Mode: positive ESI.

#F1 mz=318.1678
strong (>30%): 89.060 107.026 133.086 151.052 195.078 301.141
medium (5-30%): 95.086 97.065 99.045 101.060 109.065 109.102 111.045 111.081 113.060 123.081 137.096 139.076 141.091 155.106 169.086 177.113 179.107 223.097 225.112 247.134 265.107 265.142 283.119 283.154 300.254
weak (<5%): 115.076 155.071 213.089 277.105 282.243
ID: Tentatively OCCOCCOCCOCCOCCOCCCl (C12H25ClO6, [M+NH4]+). Estimated probability 0.53. tR 267 s.
Ranked candidates for C12H25ClO6 [M+NH4]+: OCCOCCOCCOCCOCCOCCCl, p=53%; not listed, p=47%
Assigned peaks: 89.060 C4H9O2+; 95.086 C7H11+; 97.065 C6H9O+; 99.045 C5H7O2+; 101.060 C5H9O2+; 107.026 C4H8ClO+; 109.065 C7H9O+; 109.102 C8H13+; 111.045 C6H7O2+; 111.081 C7H11O+; 113.060 C6H9O2+; 115.076 C6H11O2+; 123.081 C8H11O+; 133.086 C6H13O3+; 137.096 C9H13O+; 139.076 C8H11O2+; 141.091 C8H13O2+; 151.052 C6H12ClO2+; 155.071 C8H11O3+; 155.106 C9H15O2+; 169.086 C9H13O3+; 213.089 C8H18ClO4+; 301.141 C12H26ClO6+ (loss of NH3)

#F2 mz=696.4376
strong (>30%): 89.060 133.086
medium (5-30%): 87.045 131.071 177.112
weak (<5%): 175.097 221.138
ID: [M+NH4]+ of C30H62O16, probably HO-PEG15-OH, OCCOCCOCCOCCOCCOCCOCCOCCOCCOCCOCCOCCOCCOCCOCCO. Estimated probability 0.89. tR 289 s.
Ranked candidates for C30H62O16 [M+NH4]+: HO-PEG15-OH, OCCOCCOCCOCCOCCOCCOCCOCCOCCOCCOCCOCCOCCOCCOCCO, p=89%; not listed, p=11%
Assigned peaks: 87.045 C4H7O2+; 89.060 C4H9O2+ (piece *CCOCCO); 131.071 C6H11O3+; 133.086 C6H13O3+ (piece *CCOCCOCCO); 177.112 C8H17O4+ (piece *CCOCCOCCOCCO)

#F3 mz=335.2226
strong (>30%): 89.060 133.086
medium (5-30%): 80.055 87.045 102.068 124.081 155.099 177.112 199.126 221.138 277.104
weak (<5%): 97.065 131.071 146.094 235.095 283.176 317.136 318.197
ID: Likely formula C20H30O4 ([M+H]+, ion C20H31O4+). Estimated probability 0.77. tR 279 s.
Ranked candidates for C20H30O4 [M+H]+: Prostaglandin J2, CCCCCC(O)C=CC1C(=O)C=CC1CC=CCCCC(=O)O, p=28%; not listed, p=72%
Assigned peaks: 87.045 C4H7O2+

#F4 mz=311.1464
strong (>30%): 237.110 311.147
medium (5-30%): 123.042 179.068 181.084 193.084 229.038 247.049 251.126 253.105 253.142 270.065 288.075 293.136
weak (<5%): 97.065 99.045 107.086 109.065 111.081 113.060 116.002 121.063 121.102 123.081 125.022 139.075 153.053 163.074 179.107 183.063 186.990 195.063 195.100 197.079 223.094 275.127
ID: Likely formula C14H24O6 ([M+Na]+, ion C14H24NaO6+). Estimated probability 0.80. tR 265 s.
Assigned peaks: 97.065 C6H9O+; 99.045 C5H7O2+; 107.086 C8H11+; 109.065 C7H9O+; 111.081 C7H11O+; 113.060 C6H9O2+; 121.063 C6H10NaO+; 121.102 C9H13+; 123.042 C5H8NaO2+; 123.081 C8H11O+; 125.022 C4H6NaO3+; 139.075 C8H11O2+; 153.053 C6H10NaO3+; 163.074 C8H12NaO2+; 179.068 C8H12NaO3+; 179.107 C11H15O2+; 181.084 C8H14NaO3+; 183.063 C7H12NaO4+; 193.084 C9H14NaO3+; 195.063 C8H12NaO4+; 195.100 C9H16NaO3+; 197.079 C8H14NaO4+; 223.094 C10H16NaO4+ (loss of C4H8O2); 237.110 C11H18NaO4+ (loss of C3H6O2); 251.126 C12H20NaO4+ (loss of C2H4O2); 253.105 C11H18NaO5+ (loss of C3H6O); 253.142 C12H22NaO4+ (loss of C2H2O2); 293.136 C14H22NaO5+ (loss of H2O); 311.147 C14H24NaO6+ precursor

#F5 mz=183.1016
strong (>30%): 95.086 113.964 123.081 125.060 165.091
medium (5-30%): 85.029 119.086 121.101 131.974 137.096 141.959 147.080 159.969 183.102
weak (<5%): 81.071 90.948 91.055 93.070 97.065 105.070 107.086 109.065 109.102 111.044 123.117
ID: Likely formula C10H14O3 ([M+H]+, ion C10H15O3+). Estimated probability 0.78. tR 259 s.
Assigned peaks: 85.029 C4H5O2+ (loss of C6H10O); 93.070 C7H9+ (loss of C3H6O3); 95.086 C7H11+ (loss of C3H4O3); 111.044 C6H7O2+ (loss of C4H8O); 119.086 C9H11+ (loss of CH2O2 + H2O); 121.101 C9H13+ (loss of CH2O3); 123.081 C8H11O+ (loss of C2H4O2); 125.060 C7H9O2+ (loss of C3H6O); 137.096 C9H13O+ (loss of CH2O2); 147.080 C10H11O+ (loss of 2 H2O); 165.091 C10H13O2+ (loss of H2O); 183.102 C10H15O3+ precursor

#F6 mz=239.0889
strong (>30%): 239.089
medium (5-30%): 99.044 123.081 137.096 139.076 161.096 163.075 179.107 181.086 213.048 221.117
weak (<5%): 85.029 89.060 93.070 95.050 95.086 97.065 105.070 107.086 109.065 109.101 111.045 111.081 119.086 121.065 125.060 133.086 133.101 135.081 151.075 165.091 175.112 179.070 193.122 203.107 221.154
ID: Likely formula C10H16O5 ([M+Na]+, ion C10H16NaO5+). Estimated probability 0.78. tR 269 s.
Assigned peaks: 85.029 C4H5O2+; 89.060 C4H9O2+; 93.070 C7H9+; 95.050 C6H7O+; 95.086 C7H11+; 97.065 C6H9O+; 99.044 C5H7O2+; 105.070 C8H9+; 107.086 C8H11+; 109.065 C7H9O+; 109.101 C8H13+; 111.045 C6H7O2+; 111.081 C7H11O+; 119.086 C9H11+; 121.065 C8H9O+; 123.081 C8H11O+; 125.060 C7H9O2+; 133.086 C6H13O3+; 135.081 C9H11O+; 137.096 C9H13O+; 139.076 C8H11O2+; 151.075 C9H11O2+ (loss of CH5NaO3); 163.075 C10H11O2+ (loss of H5NaO3); 165.091 C10H13O2+ (loss of H3NaO3); 179.070 C10H11O3+ (loss of H5NaO2); 181.086 C10H13O3+ (loss of H3NaO2); 239.089 C10H16NaO5+ precursor

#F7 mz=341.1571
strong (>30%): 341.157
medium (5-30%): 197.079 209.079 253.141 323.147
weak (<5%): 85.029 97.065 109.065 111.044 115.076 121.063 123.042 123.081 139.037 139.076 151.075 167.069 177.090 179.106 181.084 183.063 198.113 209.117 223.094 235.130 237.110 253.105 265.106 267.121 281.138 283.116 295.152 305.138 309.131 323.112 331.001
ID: Tentative composition C15H26NaO7+. Estimated probability 0.86. tR 263 s.
Assigned peaks: 85.029 C4H5O2+; 97.065 C6H9O+; 109.065 C7H9O+; 111.044 C6H7O2+; 115.076 C6H11O2+; 121.063 C6H10NaO+; 123.042 C5H8NaO2+; 123.081 C8H11O+; 139.037 C5H8NaO3+; 139.076 C8H11O2+; 151.075 C9H11O2+; 167.069 C7H12NaO3+; 177.090 C9H14NaO2+; 181.084 C8H14NaO3+; 183.063 C7H12NaO4+; 197.079 C8H14NaO4+; 209.079 C9H14NaO4+; 209.117 C12H17O3+; 223.094 C10H16NaO4+; 235.130 C12H20NaO3+; 237.110 C11H18NaO4+; 253.105 C11H18NaO5+ (loss of C4H8O2); 253.141 C12H22NaO4+ (loss of C3H4O3); 265.106 C12H18NaO5+ (loss of C3H8O2); 267.121 C12H20NaO5+ (loss of C3H6O2); 281.138 C13H22NaO5+ (loss of C2H4O2); 283.116 C12H20NaO6+ (loss of C3H6O); 295.152 C14H24NaO5+ (loss of CH2O2); 309.131 C14H22NaO6+ (loss of CH4O); 323.147 C15H24NaO6+ (loss of H2O); 341.157 C15H26NaO7+ precursor

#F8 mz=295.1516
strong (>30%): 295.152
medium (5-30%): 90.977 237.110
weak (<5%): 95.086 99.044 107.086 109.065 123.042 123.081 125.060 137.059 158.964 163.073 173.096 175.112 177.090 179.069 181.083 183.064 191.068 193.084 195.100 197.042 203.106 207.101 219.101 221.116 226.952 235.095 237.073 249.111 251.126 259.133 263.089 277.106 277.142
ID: Tentative composition C14H24NaO5+. Estimated probability 0.58. tR 273 s.
Assigned peaks: 109.065 C7H9O+; 123.042 C5H8NaO2+; 123.081 C8H11O+; 125.060 C7H9O2+; 163.073 C8H12NaO2+; 179.069 C8H12NaO3+; 195.100 C9H16NaO3+; 219.101 C11H16NaO3+ (loss of C3H8O2); 221.116 C11H18NaO3+ (loss of C3H6O2); 235.095 C11H16NaO4+ (loss of C3H8O); 237.110 C11H18NaO4+ (loss of C3H6O); 251.126 C12H20NaO4+ (loss of C2H4O); 277.142 C14H22NaO4+ (loss of H2O); 295.152 C14H24NaO5+ precursor

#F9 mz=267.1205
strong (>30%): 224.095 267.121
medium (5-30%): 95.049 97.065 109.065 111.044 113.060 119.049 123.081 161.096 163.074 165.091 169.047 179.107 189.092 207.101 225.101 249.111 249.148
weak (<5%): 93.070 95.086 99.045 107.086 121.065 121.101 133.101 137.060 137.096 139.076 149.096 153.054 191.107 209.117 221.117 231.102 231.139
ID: Likely formula C12H20O5 ([M+Na]+, ion C12H20NaO5+). A better scan would help confirm this. Estimated probability 0.79. tR 281 s.
Assigned peaks: 93.070 C7H9+; 95.049 C6H7O+; 95.086 C7H11+; 97.065 C6H9O+; 99.045 C5H7O2+; 107.086 C8H11+; 109.065 C7H9O+; 111.044 C6H7O2+; 113.060 C6H9O2+; 119.049 C8H7O+; 121.065 C8H9O+; 121.101 C9H13+; 123.081 C8H11O+; 133.101 C10H13+; 137.060 C8H9O2+; 137.096 C9H13O+; 139.076 C8H11O2+; 149.096 C10H13O+; 153.054 C8H9O3+; 161.096 C11H13O+; 163.074 C8H12NaO2+; 165.091 C10H13O2+; 169.047 C6H10NaO4+ (loss of C6H10O); 179.107 C11H15O2+ (loss of CH5NaO3); 189.092 C12H13O2+ (loss of H7NaO3); 191.107 C12H15O2+ (loss of H5NaO3); 209.117 C12H17O3+ (loss of H3NaO2); 249.111 C12H18NaO4+ (loss of H2O); 267.121 C12H20NaO5+ precursor

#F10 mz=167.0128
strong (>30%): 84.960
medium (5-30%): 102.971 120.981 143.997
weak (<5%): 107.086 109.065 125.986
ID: Likely inorganic or metal-containing ion. Estimated probability 0.80. tR 264 s.

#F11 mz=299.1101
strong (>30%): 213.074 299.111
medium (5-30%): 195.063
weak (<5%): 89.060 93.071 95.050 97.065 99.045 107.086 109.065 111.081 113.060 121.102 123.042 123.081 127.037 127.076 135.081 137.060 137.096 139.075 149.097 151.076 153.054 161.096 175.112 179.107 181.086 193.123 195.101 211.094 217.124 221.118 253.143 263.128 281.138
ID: Tentative composition C12H20NaO7+. Estimated probability 0.84. tR 290 s.
Assigned peaks: 89.060 C4H9O2+; 93.071 C7H9+; 95.050 C6H7O+; 97.065 C6H9O+; 99.045 C5H7O2+; 107.086 C8H11+; 109.065 C7H9O+; 111.081 C7H11O+; 113.060 C6H9O2+; 121.102 C9H13+; 123.042 C5H8NaO2+; 123.081 C8H11O+; 127.037 C4H8NaO3+; 127.076 C7H11O2+; 135.081 C9H11O+; 137.060 C8H9O2+; 137.096 C9H13O+; 139.075 C8H11O2+; 149.097 C10H13O+; 151.076 C9H11O2+; 153.054 C8H9O3+; 161.096 C11H13O+; 179.107 C11H15O2+; 181.086 C10H13O3+; 195.063 C8H12NaO4+; 195.101 C9H16NaO3+; 211.094 C9H16NaO4+ (loss of C3H4O3); 213.074 C8H14NaO5+ (loss of C4H6O2); 299.111 C12H20NaO7+ precursor

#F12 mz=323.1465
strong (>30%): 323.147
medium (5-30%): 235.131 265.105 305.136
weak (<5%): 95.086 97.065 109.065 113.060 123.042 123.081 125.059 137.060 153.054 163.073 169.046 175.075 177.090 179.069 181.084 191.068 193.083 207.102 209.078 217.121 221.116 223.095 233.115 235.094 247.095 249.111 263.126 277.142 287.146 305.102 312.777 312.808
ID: Likely formula C15H24O6 ([M+Na]+, ion C15H24NaO6+). Estimated probability 0.89. tR 268 s.
Assigned peaks: 95.086 C7H11+; 97.065 C6H9O+; 109.065 C7H9O+; 113.060 C6H9O2+; 123.042 C5H8NaO2+; 123.081 C8H11O+; 125.059 C7H9O2+; 137.060 C8H9O2+; 163.073 C8H12NaO2+; 175.075 C11H11O2+; 177.090 C9H14NaO2+; 179.069 C8H12NaO3+; 181.084 C8H14NaO3+; 191.068 C9H12NaO3+; 193.083 C9H14NaO3+; 207.102 C12H15O3+; 217.121 C12H18NaO2+; 221.116 C11H18NaO3+; 223.095 C10H16NaO4+; 233.115 C12H18NaO3+ (loss of C3H6O3); 235.131 C12H20NaO3+ (loss of C3H4O3); 247.095 C12H16NaO4+ (loss of C3H8O2); 249.111 C12H18NaO4+ (loss of C3H6O2); 263.126 C13H20NaO4+ (loss of C2H4O2); 277.142 C14H22NaO4+ (loss of CH2O2); 305.136 C15H22NaO5+ (loss of H2O); 323.147 C15H24NaO6+ precursor

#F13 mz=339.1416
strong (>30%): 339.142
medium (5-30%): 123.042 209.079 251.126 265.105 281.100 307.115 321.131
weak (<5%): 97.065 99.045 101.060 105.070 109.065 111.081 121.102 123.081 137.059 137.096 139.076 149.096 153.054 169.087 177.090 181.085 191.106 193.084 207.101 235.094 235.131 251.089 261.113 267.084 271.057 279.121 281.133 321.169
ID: Tentative composition C15H24NaO7+. Estimated probability 0.81. tR 290 s.
Assigned peaks: 97.065 C6H9O+; 99.045 C5H7O2+; 101.060 C5H9O2+; 105.070 C8H9+; 109.065 C7H9O+; 111.081 C7H11O+; 121.102 C9H13+; 123.042 C5H8NaO2+; 123.081 C8H11O+; 137.059 C8H9O2+; 137.096 C9H13O+; 139.076 C8H11O2+; 149.096 C10H13O+; 153.054 C8H9O3+; 169.087 C9H13O3+; 177.090 C9H14NaO2+; 181.085 C8H14NaO3+; 193.084 C9H14NaO3+; 207.101 C10H16NaO3+; 209.079 C9H14NaO4+; 235.094 C11H16NaO4+; 235.131 C12H20NaO3+; 251.089 C11H16NaO5+ (loss of C4H8O2); 251.126 C12H20NaO4+ (loss of C3H4O3); 261.113 C15H17O4+ (loss of H7NaO3); 265.105 C12H18NaO5+ (loss of C3H6O2); 279.121 C13H20NaO5+ (loss of C2H4O2); 281.100 C12H18NaO6+ (loss of C3H6O); 307.115 C14H20NaO6+ (loss of CH4O); 321.131 C15H22NaO6+ (loss of H2O); 339.142 C15H24NaO7+ precursor

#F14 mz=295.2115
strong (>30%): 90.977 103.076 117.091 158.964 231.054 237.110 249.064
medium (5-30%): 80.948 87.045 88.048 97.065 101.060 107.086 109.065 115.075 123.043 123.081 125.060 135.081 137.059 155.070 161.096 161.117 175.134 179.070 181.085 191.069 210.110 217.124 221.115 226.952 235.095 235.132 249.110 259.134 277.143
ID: Likely formula C14H30O6 ([M+H]+, ion C14H31O6+). tR 286 s.

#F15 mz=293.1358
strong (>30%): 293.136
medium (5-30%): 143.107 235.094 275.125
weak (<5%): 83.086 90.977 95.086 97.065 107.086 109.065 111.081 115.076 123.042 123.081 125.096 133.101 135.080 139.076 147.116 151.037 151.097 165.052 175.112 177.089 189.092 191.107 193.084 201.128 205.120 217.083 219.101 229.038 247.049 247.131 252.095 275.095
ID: Tentative composition C14H22NaO5+. Estimated probability 0.84. tR 292 s.
Assigned peaks: 83.086 C6H11+; 95.086 C7H11+; 97.065 C6H9O+; 107.086 C8H11+; 109.065 C7H9O+; 111.081 C7H11O+; 115.076 C6H11O2+; 123.042 C5H8NaO2+; 123.081 C8H11O+; 125.096 C8H13O+; 133.101 C10H13+; 135.080 C9H11O+; 139.076 C8H11O2+; 143.107 C8H15O2+; 151.037 C6H8NaO3+; 151.097 C6H15O4+; 165.052 C7H10NaO3+; 175.112 C12H15O+; 177.089 C9H14NaO2+; 189.092 C12H13O2+; 191.107 C12H15O2+; 193.084 C9H14NaO3+; 201.128 C14H17O+ (loss of H5NaO4); 205.120 C11H18NaO2+ (loss of C3H4O3); 219.101 C11H16NaO3+ (loss of C3H6O2); 235.094 C11H16NaO4+ (loss of C3H6O); 247.131 C13H20NaO3+ (loss of CH2O2); 275.125 C14H20NaO4+ (loss of H2O); 293.136 C14H22NaO5+ precursor

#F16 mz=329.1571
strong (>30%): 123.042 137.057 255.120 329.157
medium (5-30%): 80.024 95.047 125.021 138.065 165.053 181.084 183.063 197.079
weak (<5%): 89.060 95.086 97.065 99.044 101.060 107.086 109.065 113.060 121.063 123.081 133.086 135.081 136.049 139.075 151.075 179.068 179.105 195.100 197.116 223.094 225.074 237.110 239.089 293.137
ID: Likely formula C14H26O7 ([M+Na]+, ion C14H26NaO7+). Estimated probability 0.81. tR 284 s.
Assigned peaks: 89.060 C4H9O2+; 95.047 C4H8NaO+; 97.065 C6H9O+; 123.042 C5H8NaO2+; 123.081 C8H11O+; 125.021 C4H6NaO3+; 137.057 C6H10NaO2+; 165.053 C7H10NaO3+; 179.068 C8H12NaO3+; 179.105 C9H16NaO2+; 181.084 C8H14NaO3+; 183.063 C7H12NaO4+; 195.100 C9H16NaO3+; 197.079 C8H14NaO4+; 223.094 C10H16NaO4+; 237.110 C11H18NaO4+ (loss of C3H8O3); 239.089 C10H16NaO5+ (loss of C4H10O2); 255.120 C11H20NaO5+ (loss of C3H6O2); 329.157 C14H26NaO7+ precursor

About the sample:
Instrument: Q Exactive
Run type: blank
Method: positive mode
Dataset: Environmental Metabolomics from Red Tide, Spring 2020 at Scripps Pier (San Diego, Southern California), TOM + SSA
Tags: DOM, TOM, Environmental Metabolomics, Sea Spray Aerosols, Red Tide, Dinoflagelate
